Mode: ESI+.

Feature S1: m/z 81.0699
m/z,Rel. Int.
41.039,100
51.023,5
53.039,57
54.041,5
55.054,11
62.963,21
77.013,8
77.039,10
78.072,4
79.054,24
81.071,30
Precursor loses C2H4 to 53.039. Peaks explained: 55.054 C4H7+, 53.039 C4H5+, 51.023 C4H3+, 41.039 C3H5+. Ion formula probably C6H9+. May be an in-source fragment.

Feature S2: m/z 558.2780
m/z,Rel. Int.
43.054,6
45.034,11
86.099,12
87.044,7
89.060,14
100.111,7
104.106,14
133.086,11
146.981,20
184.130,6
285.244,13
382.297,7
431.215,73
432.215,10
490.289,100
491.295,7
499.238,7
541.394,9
Fragments with one fitting formula: 133.086 C6H13O3+, 104.106 C5H14NO+, 45.034 C2H5O+.

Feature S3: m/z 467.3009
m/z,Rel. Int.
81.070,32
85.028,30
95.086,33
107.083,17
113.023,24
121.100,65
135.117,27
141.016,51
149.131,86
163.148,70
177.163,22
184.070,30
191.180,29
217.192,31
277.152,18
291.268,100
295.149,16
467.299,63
Precursor loses C6H8O6 to 291.268. Fragments with one fitting formula: 163.148 C12H19+, 95.086 C7H11+, 81.070 C6H9+.

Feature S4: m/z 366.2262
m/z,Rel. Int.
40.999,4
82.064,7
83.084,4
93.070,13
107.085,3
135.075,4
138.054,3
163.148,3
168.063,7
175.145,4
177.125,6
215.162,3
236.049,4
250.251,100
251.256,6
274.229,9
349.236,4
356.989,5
Assigned ions: 93.070 C7H9+, 83.084 C6H11+, 82.064 C5H8N+. Ion formula probably C20H32NO5+.

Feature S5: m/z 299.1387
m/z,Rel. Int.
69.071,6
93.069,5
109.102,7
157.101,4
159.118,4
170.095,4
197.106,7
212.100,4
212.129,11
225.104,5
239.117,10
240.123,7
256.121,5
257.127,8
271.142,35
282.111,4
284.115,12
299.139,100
Precursor loses CO to 271.142, C2H2O to 257.127, C2H4O2 to 239.117, C5H7NO3 to 170.095. Ion formula probably C17H19N2O3+.

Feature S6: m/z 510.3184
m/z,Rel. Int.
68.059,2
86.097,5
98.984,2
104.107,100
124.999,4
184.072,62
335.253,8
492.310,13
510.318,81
Main product ions: 184.072 C5H15NO4P+, 104.107 C5H14NO+, 86.097 C5H12N+. Tentatively the lipid LPC 16:1;O (C24H48NO8P, [M+H]+).

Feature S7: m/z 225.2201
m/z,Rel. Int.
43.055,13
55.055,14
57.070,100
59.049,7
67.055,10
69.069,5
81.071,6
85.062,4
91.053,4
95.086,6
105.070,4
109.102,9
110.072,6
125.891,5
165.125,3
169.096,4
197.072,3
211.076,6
Ion formula probably C15H29O+. The call may need more than this one scan.

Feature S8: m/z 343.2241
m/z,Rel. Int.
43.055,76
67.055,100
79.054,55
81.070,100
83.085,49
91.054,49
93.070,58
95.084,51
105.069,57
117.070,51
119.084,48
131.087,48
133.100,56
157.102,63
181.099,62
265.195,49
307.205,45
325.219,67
Assigned ions: 81.070 C6H9+, 67.055 C5H7+. Ion formula probably C20H32NaO3+.

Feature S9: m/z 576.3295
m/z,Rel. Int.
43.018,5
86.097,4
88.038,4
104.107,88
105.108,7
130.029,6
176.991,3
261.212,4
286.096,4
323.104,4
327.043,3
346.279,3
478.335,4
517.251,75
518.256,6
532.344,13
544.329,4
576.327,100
Peaks explained: 517.251 C23H43NaO9P+, 104.107 C5H14NO+, 88.038 C3H6NO2+, 86.097 C5H12N+, 43.018 C2H3O+. Likely formula C26H52NO9P ([M+Na]+, ion C26H52NNaO9P+). Likely class: Glycerophospholipids.
Possible structures for C26H52NO9P [M+Na]+ (probability): CC(=O)OC(COCCCCCCCCCCCCCCCC(=O)O)COP(=O)([O-])OCC[N+](C)(C)C, p=0.06; other, p=0.94

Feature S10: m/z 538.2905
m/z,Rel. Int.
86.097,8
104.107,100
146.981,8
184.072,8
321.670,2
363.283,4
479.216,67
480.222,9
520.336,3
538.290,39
Precursor loses C3H9N to 479.216. Fragments: 479.216 C23H37NaO7P+, 104.107 C5H14NO+. Tentatively the lipid LPC 18:4 (C26H46NO7P, [M+Na]+).

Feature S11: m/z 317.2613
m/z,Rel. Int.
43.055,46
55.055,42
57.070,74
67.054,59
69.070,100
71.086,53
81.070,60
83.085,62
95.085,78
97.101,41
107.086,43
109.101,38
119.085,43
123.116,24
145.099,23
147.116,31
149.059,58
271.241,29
Fragments with one fitting formula: 95.085 C7H11+, 69.070 C5H9+, 57.070 C4H9+. Tentative formulas, best first: C17H37N2OS+ 0.11.

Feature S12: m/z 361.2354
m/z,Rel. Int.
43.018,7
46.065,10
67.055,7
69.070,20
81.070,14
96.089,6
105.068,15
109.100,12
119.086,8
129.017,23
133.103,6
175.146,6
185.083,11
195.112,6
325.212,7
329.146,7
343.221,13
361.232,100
Fragments with one fitting formula: 81.070 C6H9+, 46.065 C2H8N+, 43.018 C2H3O+.

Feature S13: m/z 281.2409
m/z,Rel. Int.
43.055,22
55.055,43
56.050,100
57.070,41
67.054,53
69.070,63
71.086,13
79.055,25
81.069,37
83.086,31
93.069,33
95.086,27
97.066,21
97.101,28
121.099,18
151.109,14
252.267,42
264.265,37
Fragments with one fitting formula: 69.070 C5H9+, 67.054 C5H7+, 55.055 C4H7+.

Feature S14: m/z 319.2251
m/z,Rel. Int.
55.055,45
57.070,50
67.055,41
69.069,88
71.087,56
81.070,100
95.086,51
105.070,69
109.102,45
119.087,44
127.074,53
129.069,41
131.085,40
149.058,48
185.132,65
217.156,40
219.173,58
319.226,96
Fragments with one fitting formula: 95.086 C7H11+, 81.070 C6H9+, 69.069 C5H9+.

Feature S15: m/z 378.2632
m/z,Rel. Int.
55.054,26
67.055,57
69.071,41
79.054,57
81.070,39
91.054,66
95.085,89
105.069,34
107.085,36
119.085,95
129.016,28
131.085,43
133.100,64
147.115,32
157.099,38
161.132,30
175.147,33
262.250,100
Main product ions: 133.100 C10H13+, 119.085 C9H11+, 95.085 C7H11+, 91.054 C7H7+. The ion is C22H36NO4+.
Possible structures (probability): CCCCCC=CCC=CCC=CCC=CCCCC(=O)NC(O)C(=O)O as [M+H]+ (in silico), p=0.11; 2-nitrodocosa-7,10,13,16-tetraenoic acid, CCCCCC=CCC=CCC=CCC=CCCCCC(C(=O)O)[N+](=O)[O-] as [M+H]+, p=0.07; Iloprost, CC#CCC(C)C(O)C=CC1C(O)CC2CC(=CCCCC(=O)O)CC21 as [M+NH4]+, p=0.05; other, p=0.77

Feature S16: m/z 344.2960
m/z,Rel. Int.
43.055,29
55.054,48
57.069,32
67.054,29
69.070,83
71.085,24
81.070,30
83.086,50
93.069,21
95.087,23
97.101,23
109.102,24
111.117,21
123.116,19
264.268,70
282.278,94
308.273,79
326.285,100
Precursor loses H2O to 326.285. Fragments with one fitting formula: 83.086 C6H11+, 57.069 C4H9+, 55.054 C4H7+.

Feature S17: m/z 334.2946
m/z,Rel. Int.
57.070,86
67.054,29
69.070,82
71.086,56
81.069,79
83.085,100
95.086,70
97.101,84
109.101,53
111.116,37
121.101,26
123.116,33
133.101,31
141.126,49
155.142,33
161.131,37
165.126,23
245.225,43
Main product ions: 97.101 C7H13+, 83.085 C6H11+, 69.070 C5H9+, 57.070 C4H9+. Likely 9,10-Dihydroxystearic acid, CCCCCCCCC(O)C(O)CCCCCCCC(=O)O or a close isomer (C18H36O4, [M+NH4]+). Likely class: Fatty Acyls.
Possible structures for C18H36O4 [M+NH4]+ (probability): 9,10-Dihydroxystearic acid, CCCCCCCCC(O)C(O)CCCCCCCC(=O)O, p=0.48; 9,18-dihydroxyoctadecanoic acid, O=C(O)CCCCCCCC(O)CCCCCCCCCO, p=0.05; 10,11-dihydroxy stearic acid, CCCCCCCC(O)C(O)CCCCCCCCC(=O)O, p=0.04; 10,18-dihydroxyoctadecanoic acid, O=C(O)CCCCCCCCC(O)CCCCCCCCO, p=0.04; 8,10-dihydroxyoctadecanoic acid, CCCCCCCCC(O)CC(O)CCCCCCC(=O)O, p=0.03; other, p=0.36

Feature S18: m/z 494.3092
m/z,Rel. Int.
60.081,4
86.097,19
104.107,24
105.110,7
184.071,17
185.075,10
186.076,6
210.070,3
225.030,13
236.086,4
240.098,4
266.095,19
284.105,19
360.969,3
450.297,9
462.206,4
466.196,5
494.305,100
Fragments with one fitting formula: 104.107 C5H14NO+, 86.097 C5H12N+, 60.081 C3H10N+. Commonly read as 104.107 (choline), though other structures fit.

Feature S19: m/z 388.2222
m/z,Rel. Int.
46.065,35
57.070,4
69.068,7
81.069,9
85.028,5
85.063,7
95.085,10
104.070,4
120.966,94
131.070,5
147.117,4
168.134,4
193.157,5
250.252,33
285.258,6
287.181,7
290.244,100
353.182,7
Fragments with one fitting formula: 95.085 C7H11+, 46.065 C2H8N+.

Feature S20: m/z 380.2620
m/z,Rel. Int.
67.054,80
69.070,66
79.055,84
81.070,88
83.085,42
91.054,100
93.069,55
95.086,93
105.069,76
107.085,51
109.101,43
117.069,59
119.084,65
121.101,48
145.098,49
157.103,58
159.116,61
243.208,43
Fragments with one fitting formula: 95.086 C7H11+, 91.054 C7H7+, 81.070 C6H9+. Commonly read as 91.054 (benzyl or tropylium), though other structures fit.

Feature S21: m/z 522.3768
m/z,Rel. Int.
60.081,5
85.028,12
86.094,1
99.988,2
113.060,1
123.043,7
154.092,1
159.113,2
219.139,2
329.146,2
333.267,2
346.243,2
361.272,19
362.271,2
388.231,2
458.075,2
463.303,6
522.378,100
Precursor loses C3H9N to 463.303. Fragments with one fitting formula: 123.043 C7H7O2+, 85.028 C4H5O2+, 60.081 C3H10N+. Commonly read as 85.028 (the acylcarnitine marker), though other structures fit.

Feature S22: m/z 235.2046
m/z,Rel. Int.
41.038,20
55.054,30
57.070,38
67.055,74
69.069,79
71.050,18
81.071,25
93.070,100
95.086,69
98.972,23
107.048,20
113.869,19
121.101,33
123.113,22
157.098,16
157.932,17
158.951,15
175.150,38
Peaks explained: 121.101 C9H13+, 95.086 C7H11+, 93.070 C7H9+, 69.069 C5H9+, 67.055 C5H7+, 57.070 C4H9+. Ion formula probably C16H27O+.

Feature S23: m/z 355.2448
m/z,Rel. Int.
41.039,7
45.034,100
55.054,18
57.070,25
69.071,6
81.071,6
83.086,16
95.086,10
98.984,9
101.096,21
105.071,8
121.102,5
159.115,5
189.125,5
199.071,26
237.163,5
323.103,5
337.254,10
Fragments with one fitting formula: 101.096 C6H13O+, 57.070 C4H9+, 55.054 C4H7+.

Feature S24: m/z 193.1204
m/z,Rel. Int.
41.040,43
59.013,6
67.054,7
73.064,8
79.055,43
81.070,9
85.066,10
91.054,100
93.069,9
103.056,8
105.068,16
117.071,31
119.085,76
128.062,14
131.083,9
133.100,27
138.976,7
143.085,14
Precursor loses C2H4O2 to 133.100. Fragments with one fitting formula: 119.085 C9H11+, 93.069 C7H9+, 81.070 C6H9+.

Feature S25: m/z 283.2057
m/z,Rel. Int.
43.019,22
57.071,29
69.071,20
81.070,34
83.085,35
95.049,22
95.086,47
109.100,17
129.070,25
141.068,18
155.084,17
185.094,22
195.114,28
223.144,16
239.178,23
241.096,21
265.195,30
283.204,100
Precursor loses H2O to 265.195. Fragment formulas: 265.195 C20H25+, 95.086 C7H11+, 83.085 C6H11+, 81.070 C6H9+. Ion formula probably C20H27O+.

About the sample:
Species: Homo sapiens
Acquired on: 6545 Q-TOF LC/MS
Title: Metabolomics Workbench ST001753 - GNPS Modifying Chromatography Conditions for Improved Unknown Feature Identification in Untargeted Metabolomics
